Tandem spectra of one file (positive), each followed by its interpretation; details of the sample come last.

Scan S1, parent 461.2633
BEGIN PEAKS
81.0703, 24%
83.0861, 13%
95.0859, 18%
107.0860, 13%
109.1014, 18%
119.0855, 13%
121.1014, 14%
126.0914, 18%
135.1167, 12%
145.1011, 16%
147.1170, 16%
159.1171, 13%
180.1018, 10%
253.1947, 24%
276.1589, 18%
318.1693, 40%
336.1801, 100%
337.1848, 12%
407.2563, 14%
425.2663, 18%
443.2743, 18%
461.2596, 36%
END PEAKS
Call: Low-mass fragments fit 159.1171 C12H15+, 147.1170 C11H15+, 145.1011 C11H13+, 135.1167 C10H15+, 126.0914 C7H12NO+, 121.1014 C9H13+, 119.0855 C9H11+, 109.1014 C8H13+, 107.0860 C8H11+, 95.0859 C7H11+, 83.0861 C6H11+, 81.0703 C6H9+. RT 261 s.

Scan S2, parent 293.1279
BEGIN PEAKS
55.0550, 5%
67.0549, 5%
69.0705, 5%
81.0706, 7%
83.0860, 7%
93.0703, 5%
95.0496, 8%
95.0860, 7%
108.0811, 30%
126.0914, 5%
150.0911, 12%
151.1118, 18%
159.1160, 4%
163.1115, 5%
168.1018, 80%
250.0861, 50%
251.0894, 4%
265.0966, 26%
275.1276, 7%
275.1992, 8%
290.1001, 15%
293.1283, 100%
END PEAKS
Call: Losses from the precursor: C2H4 to 265.0966. Candidate ion formulas, none certain: C18H17N2O2+ (score 0.56, explains 60%). If right, neutral C18H16N2O2, [M+H]+. If C18H17N2O2+: assigned ions: 265.0966 C16H13N2O2+, 250.0861 C16H12NO2+, 150.0911 C9H12NO+, 108.0811 C7H10N+, 95.0860 C7H11+, 95.0496 C6H7O+, 93.0703 C7H9+, 83.0860 C6H11+, 81.0706 C6H9+, 69.0705 C5H9+, 67.0549 C5H7+, 55.0550 C4H7+. RT 264 s.

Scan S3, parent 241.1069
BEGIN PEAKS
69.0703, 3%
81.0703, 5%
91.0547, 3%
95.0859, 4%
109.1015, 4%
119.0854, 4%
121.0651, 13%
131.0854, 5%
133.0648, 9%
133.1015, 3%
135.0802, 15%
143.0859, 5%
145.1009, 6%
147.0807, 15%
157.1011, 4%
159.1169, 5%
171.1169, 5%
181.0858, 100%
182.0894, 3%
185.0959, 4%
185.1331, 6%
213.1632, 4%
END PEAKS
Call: Ion C12H17O5+, likely [M+H]+ of C12H16O5; structure open. RT 226 s.
Peak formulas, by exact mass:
m/z 81.0703 C6H9+
m/z 109.1015 C8H13+
m/z 119.0854 C9H11+
m/z 121.0651 C8H9O+
m/z 131.0854 C10H11+
m/z 133.0648 C9H9O+
m/z 135.0802 C9H11O+
m/z 143.0859 C11H11+ (loss of CH6O5)
m/z 145.1009 C11H13+ (loss of CH4O5)
m/z 147.0807 C10H11O+ (loss of C2H6O4)
m/z 181.0858 C10H13O3+ (loss of C2H4O2)

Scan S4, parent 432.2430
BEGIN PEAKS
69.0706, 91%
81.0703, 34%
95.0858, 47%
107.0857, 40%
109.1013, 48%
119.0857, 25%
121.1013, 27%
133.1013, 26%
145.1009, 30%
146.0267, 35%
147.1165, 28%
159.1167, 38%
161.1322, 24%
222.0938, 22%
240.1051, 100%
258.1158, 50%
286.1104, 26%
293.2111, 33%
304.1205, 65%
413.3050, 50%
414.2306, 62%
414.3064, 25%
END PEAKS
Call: Low-mass fragments fit 161.1322 C12H17+, 159.1167 C12H15+, 145.1009 C11H13+, 133.1013 C10H13+, 121.1013 C9H13+, 119.0857 C9H11+, 109.1013 C8H13+, 107.0857 C8H11+, 95.0858 C7H11+, 81.0703 C6H9+. RT 246 s.

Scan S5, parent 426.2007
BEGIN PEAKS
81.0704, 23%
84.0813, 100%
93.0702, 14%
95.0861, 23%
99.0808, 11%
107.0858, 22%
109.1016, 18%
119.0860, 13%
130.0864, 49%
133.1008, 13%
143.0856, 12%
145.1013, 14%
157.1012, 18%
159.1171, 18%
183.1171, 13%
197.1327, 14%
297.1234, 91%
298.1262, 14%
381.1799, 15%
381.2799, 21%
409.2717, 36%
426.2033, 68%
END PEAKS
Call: Losses from the precursor: CH3NO to 381.1799. Low-mass fragments fit 159.1171 C12H15+, 157.1012 C12H13+, 145.1013 C11H13+, 143.0856 C11H11+, 130.0864 C6H12NO2+, 119.0860 C9H11+, 109.1016 C8H13+, 107.0858 C8H11+, 99.0808 C6H11O+, 95.0861 C7H11+, 93.0702 C7H9+, 84.0813 C5H10N+, 81.0704 C6H9+. RT 232 s.

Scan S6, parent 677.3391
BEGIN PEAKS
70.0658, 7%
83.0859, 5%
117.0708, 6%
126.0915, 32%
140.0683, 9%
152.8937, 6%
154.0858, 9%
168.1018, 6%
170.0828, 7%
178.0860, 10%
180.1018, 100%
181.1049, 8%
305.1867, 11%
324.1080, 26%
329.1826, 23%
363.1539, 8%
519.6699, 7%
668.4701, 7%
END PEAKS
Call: Low-mass fragments fit 126.0915 C7H12NO+, 83.0859 C6H11+. RT 244 s.

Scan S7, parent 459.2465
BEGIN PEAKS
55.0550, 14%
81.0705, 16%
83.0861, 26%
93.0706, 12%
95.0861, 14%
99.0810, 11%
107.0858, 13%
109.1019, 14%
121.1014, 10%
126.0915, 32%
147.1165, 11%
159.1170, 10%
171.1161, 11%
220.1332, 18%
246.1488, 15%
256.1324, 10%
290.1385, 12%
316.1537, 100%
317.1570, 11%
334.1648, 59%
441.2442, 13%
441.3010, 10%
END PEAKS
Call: Low-mass fragments fit 159.1170 C12H15+, 126.0915 C7H12NO+, 121.1014 C9H13+, 107.0858 C8H11+, 99.0810 C6H11O+, 95.0861 C7H11+, 83.0861 C6H11+. RT 243 s.

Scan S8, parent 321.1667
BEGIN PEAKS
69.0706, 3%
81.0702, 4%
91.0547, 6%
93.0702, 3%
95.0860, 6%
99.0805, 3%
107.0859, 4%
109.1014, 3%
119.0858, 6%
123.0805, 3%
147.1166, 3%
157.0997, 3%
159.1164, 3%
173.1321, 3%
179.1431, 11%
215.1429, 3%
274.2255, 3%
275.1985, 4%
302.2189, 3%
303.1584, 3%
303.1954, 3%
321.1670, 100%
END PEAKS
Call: Best ion formula, uncertain: C16H26NaO5+. RT 273 s.
Peak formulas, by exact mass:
m/z 69.0706 C5H9+
m/z 81.0702 C6H9+
m/z 91.0547 C7H7+
m/z 93.0702 C7H9+
m/z 95.0860 C7H11+
m/z 99.0805 C6H11O+
m/z 107.0859 C8H11+
m/z 109.1014 C8H13+
m/z 119.0858 C9H11+
m/z 123.0805 C8H11O+
m/z 147.1166 C11H15+
m/z 159.1164 C12H15+
m/z 173.1321 C13H17+
m/z 179.1431 C12H19O+
m/z 215.1429 C15H19O+
m/z 321.1670 C16H26NaO5+ precursor

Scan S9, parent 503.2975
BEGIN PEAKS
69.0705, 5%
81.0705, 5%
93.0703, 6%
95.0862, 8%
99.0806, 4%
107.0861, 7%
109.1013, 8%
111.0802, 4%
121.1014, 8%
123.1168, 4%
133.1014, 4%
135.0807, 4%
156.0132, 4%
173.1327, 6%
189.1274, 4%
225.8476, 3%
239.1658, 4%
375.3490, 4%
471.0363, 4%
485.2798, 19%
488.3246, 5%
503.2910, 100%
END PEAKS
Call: Low-mass fragments fit 173.1327 C13H17+, 135.0807 C9H11O+, 133.1014 C10H13+, 123.1168 C9H15+, 121.1014 C9H13+, 111.0802 C7H11O+, 109.1013 C8H13+, 107.0861 C8H11+, 99.0806 C6H11O+, 93.0703 C7H9+, 69.0705 C5H9+. RT 280 s.

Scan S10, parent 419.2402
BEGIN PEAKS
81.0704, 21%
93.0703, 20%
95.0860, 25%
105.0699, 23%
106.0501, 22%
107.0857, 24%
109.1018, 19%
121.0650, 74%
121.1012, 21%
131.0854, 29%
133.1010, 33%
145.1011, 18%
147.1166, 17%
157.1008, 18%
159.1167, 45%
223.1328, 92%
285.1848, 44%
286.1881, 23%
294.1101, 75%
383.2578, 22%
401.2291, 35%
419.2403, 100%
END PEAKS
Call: Best ion formula, uncertain: C22H36NaO6+. RT 265 s.
Peak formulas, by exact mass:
m/z 81.0704 C6H9+
m/z 93.0703 C7H9+
m/z 95.0860 C7H11+
m/z 105.0699 C8H9+
m/z 107.0857 C8H11+
m/z 109.1018 C8H13+
m/z 121.0650 C8H9O+
m/z 121.1012 C9H13+
m/z 131.0854 C10H11+
m/z 133.1010 C10H13+
m/z 145.1011 C11H13+
m/z 147.1166 C11H15+
m/z 157.1008 C12H13+
m/z 159.1167 C12H15+
m/z 223.1328 C13H19O3+
m/z 285.1848 C19H25O2+
m/z 419.2403 C22H36NaO6+ precursor

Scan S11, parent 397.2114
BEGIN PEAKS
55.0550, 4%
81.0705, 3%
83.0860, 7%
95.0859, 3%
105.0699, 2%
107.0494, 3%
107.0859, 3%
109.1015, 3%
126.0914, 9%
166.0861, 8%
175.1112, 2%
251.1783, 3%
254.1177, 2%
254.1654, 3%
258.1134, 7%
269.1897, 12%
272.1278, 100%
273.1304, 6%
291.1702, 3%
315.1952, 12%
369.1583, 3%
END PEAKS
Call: Low-mass fragments fit 126.0914 C7H12NO+, 83.0860 C6H11+. Candidate ion formulas, none certain: C23H29N2O4+ (score 0.48, explains 78%). RT 229 s.

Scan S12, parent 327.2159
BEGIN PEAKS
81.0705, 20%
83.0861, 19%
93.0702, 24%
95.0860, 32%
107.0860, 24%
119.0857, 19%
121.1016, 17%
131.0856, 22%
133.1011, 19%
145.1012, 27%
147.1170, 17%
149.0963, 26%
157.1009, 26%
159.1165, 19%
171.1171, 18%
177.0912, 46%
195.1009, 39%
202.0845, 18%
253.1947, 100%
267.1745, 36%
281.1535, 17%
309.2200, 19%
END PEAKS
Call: Best ion formula, uncertain: C18H31O5+. The call may need more than this one scan. RT 231 s.
Peak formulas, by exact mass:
m/z 81.0705 C6H9+
m/z 83.0861 C6H11+
m/z 93.0702 C7H9+
m/z 95.0860 C7H11+
m/z 107.0860 C8H11+
m/z 119.0857 C9H11+
m/z 121.1016 C9H13+
m/z 131.0856 C10H11+
m/z 133.1011 C10H13+
m/z 145.1012 C11H13+
m/z 147.1170 C11H15+
m/z 149.0963 C10H13O+
m/z 157.1009 C12H13+
m/z 159.1165 C12H15+
m/z 171.1171 C13H15+
m/z 177.0912 C11H13O2+
m/z 195.1009 C11H15O3+

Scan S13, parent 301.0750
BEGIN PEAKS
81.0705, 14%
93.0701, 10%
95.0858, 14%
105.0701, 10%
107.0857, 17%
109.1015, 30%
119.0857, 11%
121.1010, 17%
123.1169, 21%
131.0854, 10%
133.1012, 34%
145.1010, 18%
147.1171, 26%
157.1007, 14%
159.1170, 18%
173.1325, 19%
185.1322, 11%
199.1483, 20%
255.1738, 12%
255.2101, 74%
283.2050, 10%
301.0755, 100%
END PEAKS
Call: Best ion formula, uncertain: C18H15NaOP+. Another ion of the same compound would help confirm this. RT 287 s.

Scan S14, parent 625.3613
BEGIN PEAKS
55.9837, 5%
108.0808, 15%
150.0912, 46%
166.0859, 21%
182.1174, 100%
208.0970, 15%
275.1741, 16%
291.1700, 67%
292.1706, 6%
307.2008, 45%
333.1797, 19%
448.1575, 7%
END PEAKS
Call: Best ion formula, uncertain: C34H49N4O7+. RT 296 s.
Peak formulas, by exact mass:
m/z 108.0808 C7H10N+
m/z 150.0912 C9H12NO+
m/z 166.0859 C9H12NO2+
m/z 182.1174 C10H16NO2+
m/z 208.0970 C11H14NO3+
m/z 291.1700 C16H23N2O3+

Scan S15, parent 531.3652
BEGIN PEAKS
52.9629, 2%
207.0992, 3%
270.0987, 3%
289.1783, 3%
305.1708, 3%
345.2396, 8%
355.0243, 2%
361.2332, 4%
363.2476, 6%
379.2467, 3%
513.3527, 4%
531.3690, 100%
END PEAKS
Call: Best ion formula, uncertain: C30H52NaO6+. RT 286 s.

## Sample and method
Organism or sample type: Rattus norvegicus
Instrument: Q Exactive
Material: feces
Treatment: control diet
Time: time point 2
Latitude and longitude as deposited: 42.06 N, 87.67 W
Strain: Sprague Dawley
Method: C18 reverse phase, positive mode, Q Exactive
Extract: methanol-water methanol-water (1:1)
Study: ONR Primary - Stool and Plasma
Tags: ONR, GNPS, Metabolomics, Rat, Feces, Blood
